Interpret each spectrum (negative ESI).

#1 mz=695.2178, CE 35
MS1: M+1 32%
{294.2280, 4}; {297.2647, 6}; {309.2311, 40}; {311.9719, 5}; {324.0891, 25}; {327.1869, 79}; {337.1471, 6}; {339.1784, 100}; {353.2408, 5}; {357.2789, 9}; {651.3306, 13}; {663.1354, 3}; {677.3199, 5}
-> Tentative formulas, best first: C26H40N4O16P- (score 0.11, explains 83%). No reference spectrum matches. Retention time: 2449 s.

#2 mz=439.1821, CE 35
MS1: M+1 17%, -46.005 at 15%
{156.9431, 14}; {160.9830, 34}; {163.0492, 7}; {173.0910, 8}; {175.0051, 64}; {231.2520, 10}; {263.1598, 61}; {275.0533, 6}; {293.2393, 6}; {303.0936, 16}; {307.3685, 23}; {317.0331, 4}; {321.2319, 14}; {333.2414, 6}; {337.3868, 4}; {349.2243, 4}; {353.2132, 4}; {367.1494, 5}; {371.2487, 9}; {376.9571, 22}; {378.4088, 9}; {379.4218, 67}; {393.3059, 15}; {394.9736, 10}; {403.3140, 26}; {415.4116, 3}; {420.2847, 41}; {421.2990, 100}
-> Best ion formula, uncertain: C18H31O12-. This scan alone may not settle the call. Some main peaks are unassigned, so the spectrum may be mixed. Retention time: 2454 s.

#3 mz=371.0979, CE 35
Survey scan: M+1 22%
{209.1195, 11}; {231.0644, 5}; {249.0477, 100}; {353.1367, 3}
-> Best ion formula, uncertain: C16H19O10-. This scan alone may not settle the call. Some main peaks are unassigned, so the spectrum may be mixed. Retention time: 2457 s.

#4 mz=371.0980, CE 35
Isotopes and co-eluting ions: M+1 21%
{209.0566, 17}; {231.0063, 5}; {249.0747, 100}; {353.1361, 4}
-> Best ion formula, uncertain: C16H19O10-. This scan alone may not settle the call. Retention time: 2458 s.

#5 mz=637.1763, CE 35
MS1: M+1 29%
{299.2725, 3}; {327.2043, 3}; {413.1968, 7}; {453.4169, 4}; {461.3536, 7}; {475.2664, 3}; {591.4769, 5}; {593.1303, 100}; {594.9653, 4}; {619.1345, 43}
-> Best ion formula, uncertain: C29H33O16-. This scan alone may not settle the call. Some main peaks are unassigned, so the spectrum may be mixed. Retention time: 2458 s.

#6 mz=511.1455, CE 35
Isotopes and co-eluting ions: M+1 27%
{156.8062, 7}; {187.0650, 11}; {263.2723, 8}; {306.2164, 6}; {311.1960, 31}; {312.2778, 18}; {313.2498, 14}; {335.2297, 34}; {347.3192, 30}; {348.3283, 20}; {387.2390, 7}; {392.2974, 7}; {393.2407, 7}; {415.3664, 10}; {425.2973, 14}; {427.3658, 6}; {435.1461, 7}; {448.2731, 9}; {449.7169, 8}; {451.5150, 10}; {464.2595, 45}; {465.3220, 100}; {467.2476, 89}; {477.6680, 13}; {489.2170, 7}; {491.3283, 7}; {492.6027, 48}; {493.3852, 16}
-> Best ion formula, uncertain: C23H27O13-. Some main peaks are unassigned, so the spectrum may be mixed. Retention time: 2461 s.

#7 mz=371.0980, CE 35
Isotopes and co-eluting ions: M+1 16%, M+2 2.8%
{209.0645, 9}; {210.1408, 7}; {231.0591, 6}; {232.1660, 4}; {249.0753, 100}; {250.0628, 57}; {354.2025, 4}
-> Best ion formula, uncertain: C16H19O10-. This scan alone may not settle the call. Retention time: 2461 s.

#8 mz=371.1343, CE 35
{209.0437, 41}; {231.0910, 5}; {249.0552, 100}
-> Best ion formula, uncertain: C17H23O9-. This scan alone may not settle the call. Some main peaks are unassigned, so the spectrum may be mixed. The spectrum may be mixed. Retention time: 2463 s.

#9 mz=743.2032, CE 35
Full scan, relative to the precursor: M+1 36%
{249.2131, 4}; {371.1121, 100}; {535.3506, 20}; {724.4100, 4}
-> Best ion formula, uncertain: C32H39O20-. Retention time: 2466 s.
Annotated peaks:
- 371.1121 C20H19O7-

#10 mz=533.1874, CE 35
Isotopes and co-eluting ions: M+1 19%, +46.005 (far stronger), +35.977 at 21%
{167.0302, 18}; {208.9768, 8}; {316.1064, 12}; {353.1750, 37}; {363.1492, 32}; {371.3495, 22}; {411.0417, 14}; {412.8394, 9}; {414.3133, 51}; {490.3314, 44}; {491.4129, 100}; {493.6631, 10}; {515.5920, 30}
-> Best ion formula, uncertain: C23H33O14-. Another ion of the same compound would help confirm this. Some main peaks are unassigned, so the spectrum may be mixed. Retention time: 2468 s.

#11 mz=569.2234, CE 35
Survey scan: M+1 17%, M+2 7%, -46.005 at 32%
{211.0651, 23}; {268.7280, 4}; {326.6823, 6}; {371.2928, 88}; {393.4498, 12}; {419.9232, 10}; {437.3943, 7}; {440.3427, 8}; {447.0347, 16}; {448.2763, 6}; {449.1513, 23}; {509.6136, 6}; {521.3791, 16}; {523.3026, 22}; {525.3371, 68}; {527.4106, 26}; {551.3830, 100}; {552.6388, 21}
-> Best ion formula, uncertain: C27H37O13-. This scan alone may not settle the call. Some main peaks are unassigned, so the spectrum may be mixed. Retention time: 2473 s.

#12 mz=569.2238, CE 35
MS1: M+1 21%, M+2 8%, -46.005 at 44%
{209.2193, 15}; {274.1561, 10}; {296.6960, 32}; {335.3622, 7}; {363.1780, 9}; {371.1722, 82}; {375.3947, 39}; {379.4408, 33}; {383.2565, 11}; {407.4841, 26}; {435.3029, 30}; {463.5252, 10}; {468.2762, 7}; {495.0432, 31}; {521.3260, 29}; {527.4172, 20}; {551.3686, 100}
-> Best ion formula, uncertain: C27H37O13-. This scan alone may not settle the call. Some main peaks are unassigned, so the spectrum may be mixed. Retention time: 2474 s.

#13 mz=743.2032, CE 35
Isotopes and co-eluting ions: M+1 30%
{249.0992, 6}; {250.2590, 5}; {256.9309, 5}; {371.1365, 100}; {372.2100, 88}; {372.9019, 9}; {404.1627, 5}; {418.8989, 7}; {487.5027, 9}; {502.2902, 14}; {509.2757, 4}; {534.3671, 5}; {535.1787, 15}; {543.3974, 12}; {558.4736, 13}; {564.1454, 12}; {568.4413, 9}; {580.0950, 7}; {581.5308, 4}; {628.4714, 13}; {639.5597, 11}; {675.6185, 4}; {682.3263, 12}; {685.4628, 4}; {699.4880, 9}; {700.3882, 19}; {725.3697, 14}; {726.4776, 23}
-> Best ion formula, uncertain: C32H39O20-. Retention time: 2475 s.
Annotated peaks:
- 372.2100 C26H28O2-•
- 371.1365 C17H23O9-
- 249.0992 C10H17O7-

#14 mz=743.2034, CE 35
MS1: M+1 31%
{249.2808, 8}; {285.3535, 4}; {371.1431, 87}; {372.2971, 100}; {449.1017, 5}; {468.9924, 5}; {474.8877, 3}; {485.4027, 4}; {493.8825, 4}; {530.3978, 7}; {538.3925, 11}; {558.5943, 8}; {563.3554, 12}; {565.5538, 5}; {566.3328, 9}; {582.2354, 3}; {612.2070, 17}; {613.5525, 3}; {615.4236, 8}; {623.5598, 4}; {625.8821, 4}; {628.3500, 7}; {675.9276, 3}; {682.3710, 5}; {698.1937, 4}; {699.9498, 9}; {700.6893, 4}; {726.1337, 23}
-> Best ion formula, uncertain: C32H39O20-. Some main peaks are unassigned, so the spectrum may be mixed. Retention time: 2477 s.

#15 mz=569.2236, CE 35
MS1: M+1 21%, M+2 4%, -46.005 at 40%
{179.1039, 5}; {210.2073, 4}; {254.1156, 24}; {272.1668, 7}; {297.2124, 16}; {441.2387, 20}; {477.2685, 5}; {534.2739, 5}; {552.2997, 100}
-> Best ion formula, uncertain: C27H37O13-. This scan alone may not settle the call. Some main peaks are unassigned, so the spectrum may be mixed. Retention time: 2477 s.

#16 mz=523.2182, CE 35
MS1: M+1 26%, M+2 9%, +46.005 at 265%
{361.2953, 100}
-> Best ion formula, uncertain: C26H35O11-. Another ion of the same compound would help confirm this. Some main peaks are unassigned, so the spectrum may be mixed. Retention time: 2478 s.

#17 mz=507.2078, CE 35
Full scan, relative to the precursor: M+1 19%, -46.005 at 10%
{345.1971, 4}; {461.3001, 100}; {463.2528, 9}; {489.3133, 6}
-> Best ion formula, uncertain: C22H35O13-. This scan alone may not settle the call. Some main peaks are unassigned, so the spectrum may be mixed. Retention time: 2479 s.

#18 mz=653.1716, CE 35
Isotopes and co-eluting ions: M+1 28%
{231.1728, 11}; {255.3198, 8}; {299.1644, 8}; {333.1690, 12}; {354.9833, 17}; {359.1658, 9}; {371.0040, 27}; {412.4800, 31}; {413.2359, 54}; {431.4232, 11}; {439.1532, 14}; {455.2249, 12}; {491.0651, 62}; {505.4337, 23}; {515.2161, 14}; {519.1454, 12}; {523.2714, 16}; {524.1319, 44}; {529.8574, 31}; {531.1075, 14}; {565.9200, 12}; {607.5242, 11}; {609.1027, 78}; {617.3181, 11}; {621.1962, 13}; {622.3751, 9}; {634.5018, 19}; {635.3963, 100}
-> Best ion formula, uncertain: C29H33O17-. This scan alone may not settle the call. Some main peaks are unassigned, so the spectrum may be mixed. Retention time: 2481 s.

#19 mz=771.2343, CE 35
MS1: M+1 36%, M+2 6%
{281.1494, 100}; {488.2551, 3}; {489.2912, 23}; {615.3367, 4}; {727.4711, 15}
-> Best ion formula, uncertain: C34H43O20-. This scan alone may not settle the call. Some main peaks are unassigned, so the spectrum may be mixed. Retention time: 2486 s.

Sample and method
Listed for the study as a whole: Petroselinum crispum, blank sample
Instrument: LTQ-FT (Thermo Fisher Scientific)
This injection: tissue: root; cultivar: Paramount; treatment: cultivation shelf grown
Dataset: LC-MS analysis of parsley
